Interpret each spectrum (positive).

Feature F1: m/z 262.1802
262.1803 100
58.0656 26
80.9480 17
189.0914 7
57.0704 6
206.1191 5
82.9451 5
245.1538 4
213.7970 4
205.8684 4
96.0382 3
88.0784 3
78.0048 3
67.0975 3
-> Likely formula C16H23NO2 ([M+H]+, ion C16H24NO2+). Elutes at 7.2 min.

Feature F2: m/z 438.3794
89.0598 100
239.1490 67 C10H23O6+
133.0862 64
177.1124 11
240.1524 7
134.0896 5
151.0967 5 C6H15O4+
195.1230 4
90.0632 4
90.9767 2
107.0704 2
57.0703 2
85.1013 2
87.0442 1
130.0867 1
-> Likely formula C23H48O6 ([M+NH4]+, ion C23H52NO6+). Confidence 0.89. Elutes at 7.3 min.
Candidates for C23H48O6 [M+NH4]+, with the chance of each: 0.20 2-[2-[2-[2-(2-tridecoxyethoxy)ethoxy]ethoxy]ethoxy]ethanol, CCCCCCCCCCCCCOCCOCCOCCOCCOCCO; 0.11 CCCCCCCCCCCC(C)OCCOCCOCCOCCOCCO (in silico); 0.69 not listed

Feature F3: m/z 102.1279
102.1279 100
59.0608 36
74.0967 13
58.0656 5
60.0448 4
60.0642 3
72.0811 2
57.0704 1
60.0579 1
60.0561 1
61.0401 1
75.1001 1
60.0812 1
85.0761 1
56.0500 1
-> Composition C6H16N+; not identified further. Elutes at 7.3 min.

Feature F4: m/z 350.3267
151.0967 100 C6H15O4+
89.0598 80
133.0863 11
152.0999 5
107.0704 5 C4H11O3+
90.0631 3
57.0704 2
71.0859 2
130.0866 2
85.1013 2
90.9766 1
-> [M+NH4]+ of C19H40O4; a weak lead is 2-[2-(2-tridecoxyethoxy)ethoxy]ethanol, CCCCCCCCCCCCCOCCOCCOCCO or something close to it. Confidence 0.50. Elutes at 7.3 min.
Candidates for C19H40O4 [M+NH4]+, with the chance of each: 0.50 2-[2-(2-tridecoxyethoxy)ethoxy]ethanol, CCCCCCCCCCCCCOCCOCCOCCO; 0.09 2-[2-(2-tridecan-2-yloxyethoxy)ethoxy]ethanol, CCCCCCCCCCCC(C)OCCOCCOCCO; 0.41 not listed

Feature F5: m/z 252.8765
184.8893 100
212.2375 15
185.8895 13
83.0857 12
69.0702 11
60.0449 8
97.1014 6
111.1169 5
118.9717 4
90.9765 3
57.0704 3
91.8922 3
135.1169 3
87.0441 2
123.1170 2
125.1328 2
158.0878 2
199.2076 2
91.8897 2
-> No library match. No confident formula. Elutes at 7.3 min.

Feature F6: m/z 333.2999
89.0598 100
151.0967 66 C6H15O4+
133.0864 11
128.9538 9
107.0704 6 C4H11O3+
80.9480 6
167.9937 6
184.8889 5
90.0631 4
152.0999 3
118.9717 3
90.9766 3
62.9822 3
91.8915 3
57.0703 2
309.1122 2
306.8951 2
311.8966 2
54.8944 2
185.1676 2
62.0168 2
-> Likely 2-[2-(2-tridecoxyethoxy)ethoxy]ethanol, CCCCCCCCCCCCCOCCOCCOCCO or a close isomer (C19H40O4, [M+H]+). Confidence 0.70. Elutes at 7.3 min.
Candidates for C19H40O4 [M+H]+, with the chance of each: 0.70 2-[2-(2-tridecoxyethoxy)ethoxy]ethanol, CCCCCCCCCCCCCOCCOCCOCCO; 0.30 not listed

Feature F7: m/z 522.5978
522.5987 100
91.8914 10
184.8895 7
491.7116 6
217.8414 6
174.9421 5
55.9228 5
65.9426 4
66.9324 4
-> Ion formula probably C36H76N+. Elutes at 7.3 min.

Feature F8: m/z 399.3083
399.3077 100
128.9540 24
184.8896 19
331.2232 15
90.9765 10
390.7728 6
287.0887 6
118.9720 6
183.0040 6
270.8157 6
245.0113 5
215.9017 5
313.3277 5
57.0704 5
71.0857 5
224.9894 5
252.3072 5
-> Composition C21H44NaO5+; not identified further. This ion alone may not settle the call. Elutes at 7.3 min.

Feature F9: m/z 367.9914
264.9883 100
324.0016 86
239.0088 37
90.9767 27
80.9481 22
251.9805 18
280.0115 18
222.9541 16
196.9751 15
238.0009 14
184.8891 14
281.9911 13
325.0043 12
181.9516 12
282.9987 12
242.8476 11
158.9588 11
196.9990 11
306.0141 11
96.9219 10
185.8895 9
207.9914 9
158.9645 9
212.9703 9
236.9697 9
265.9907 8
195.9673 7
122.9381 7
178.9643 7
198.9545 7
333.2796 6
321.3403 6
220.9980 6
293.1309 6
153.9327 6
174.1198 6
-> Reads as metal adduct ion. Confidence 0.78. Elutes at 7.3 min.

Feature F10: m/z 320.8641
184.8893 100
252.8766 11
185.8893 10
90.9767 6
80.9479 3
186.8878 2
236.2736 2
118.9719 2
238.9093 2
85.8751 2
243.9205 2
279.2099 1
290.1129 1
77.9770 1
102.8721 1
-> Reads as inorganic or metal-containing ion. Confidence 0.80. Elutes at 7.3 min.

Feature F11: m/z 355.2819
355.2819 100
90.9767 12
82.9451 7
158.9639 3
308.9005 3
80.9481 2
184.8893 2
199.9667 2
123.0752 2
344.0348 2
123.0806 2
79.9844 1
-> Composition C19H40NaO4+; not identified further. This ion alone may not settle the call. Elutes at 7.4 min.

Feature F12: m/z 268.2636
90.9767 100
268.2635 90 precursor
69.0702 46 C5H9+
83.0857 43 C6H11+
97.1012 37 C7H13+
228.2318 36 C14H30NO+ (loss of C3H4)
226.2527 35 C15H32N+ (loss of C2H2O)
158.9641 35
60.0449 32 C2H6NO+
111.1170 26 C8H15+
200.8632 25
184.0999 21
55.0547 18 C4H7+
57.0703 16 C4H9+
132.9877 15
184.8893 14
73.0399 13
109.1012 11 C8H13+
85.1011 11 C6H13+
80.9480 10
71.0859 10 C5H11+
95.0857 9 C7H11+
183.0924 8
185.1076 8
137.1329 8 C10H17+
70.8907 7
151.8532 7
105.0940 7
54.9759 6
58.0519 5
-> Ion formula probably C17H34NO+. Confidence 0.80. Elutes at 7.4 min.
Candidates for C17H33NO [M+H]+, with the chance of each: 0.33 N-[(E)-pentadec-2-enyl]acetamide, CCCCCCCCCCCCC=CCNC(C)=O; 0.67 not listed

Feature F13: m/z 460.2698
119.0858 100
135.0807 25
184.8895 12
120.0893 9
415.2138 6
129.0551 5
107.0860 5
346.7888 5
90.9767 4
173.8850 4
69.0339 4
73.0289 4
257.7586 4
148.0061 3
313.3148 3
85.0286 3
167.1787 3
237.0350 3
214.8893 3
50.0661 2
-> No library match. Formula candidates: C26H38NO6+ (score 0.50, explains 56%). If C26H38NO6+: main product ions: 415.2138 C24H31O6+, 135.0807 C9H11O+, 129.0551 C6H9O3+, 119.0858 C9H11+, 107.0860 C8H11+. Elutes at 7.4 min.

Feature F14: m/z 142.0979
100.1121 100
59.0609 52 C2H7N2+ (loss of C4H5NO)
100.0506 43 C3H6N3O+ (loss of C3H6)
113.9639 43
100.0870 36 C4H10N3+ (loss of C2H2O)
101.0711 34 C4H9N2O+ (loss of C2H3N)
72.0811 29 C4H10N+ (loss of C2H2N2O)
70.0655 28 C4H8N+ (loss of C2H4N2O)
72.9374 22
118.9677 21
99.0918 18 C5H11N2+ (loss of HNCO)
98.0966 17
114.1154 17
131.9745 17
56.0500 15 C3H6N+ (loss of C3H6N2O)
60.0449 15 C2H6NO+ (loss of C4H6N2)
90.9478 12
116.9723 11
84.0811 11 C5H10N+ (loss of CH2N2O)
97.0763 11 C5H9N2+ (loss of CH3NO)
142.0981 10 precursor
98.0715 10 C4H8N3+ (loss of C2H4O)
83.0608 8 C4H7N2+ (loss of C2H5NO)
112.0873 8 C5H10N3+ (loss of CH2O)
84.0448 8 C4H6NO+ (loss of C2H6N2)
82.0655 8 C5H8N+ (loss of CH4N2O)
83.0859 7
56.9428 7
85.0762 6 C4H9N2+ (loss of C2H3NO)
124.0872 6 C6H10N3+ (loss of H2O)
99.0555 5 C4H7N2O+ (loss of C2H5N)
113.1076 5
125.1079 5
96.0809 5
125.0715 4 C6H9N2O+ (loss of NH3)
57.0453 4
-> Composition C6H12N3O+; not identified further. Confidence 0.98. Elutes at 7.4 min.

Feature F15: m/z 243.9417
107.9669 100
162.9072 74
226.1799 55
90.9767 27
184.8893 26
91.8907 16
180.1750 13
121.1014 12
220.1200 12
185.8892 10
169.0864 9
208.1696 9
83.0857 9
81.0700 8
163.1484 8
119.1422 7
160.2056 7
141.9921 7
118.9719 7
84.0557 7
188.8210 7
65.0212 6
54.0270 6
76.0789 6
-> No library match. No confident formula. Elutes at 7.4 min.

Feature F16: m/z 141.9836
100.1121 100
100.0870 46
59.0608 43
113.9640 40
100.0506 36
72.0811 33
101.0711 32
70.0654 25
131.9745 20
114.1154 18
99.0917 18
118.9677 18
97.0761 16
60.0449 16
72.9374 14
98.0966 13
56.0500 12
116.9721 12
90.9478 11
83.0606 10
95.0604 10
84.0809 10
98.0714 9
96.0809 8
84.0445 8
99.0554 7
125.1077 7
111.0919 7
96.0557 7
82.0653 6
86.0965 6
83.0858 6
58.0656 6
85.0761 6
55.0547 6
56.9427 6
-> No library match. No confident formula. Elutes at 7.4 min.

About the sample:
Organism: Rattus norvegicus
Acquired on: Q Exactive
Sex: female
Study: Nicotine Feeding Response Metabolomics
MassIVE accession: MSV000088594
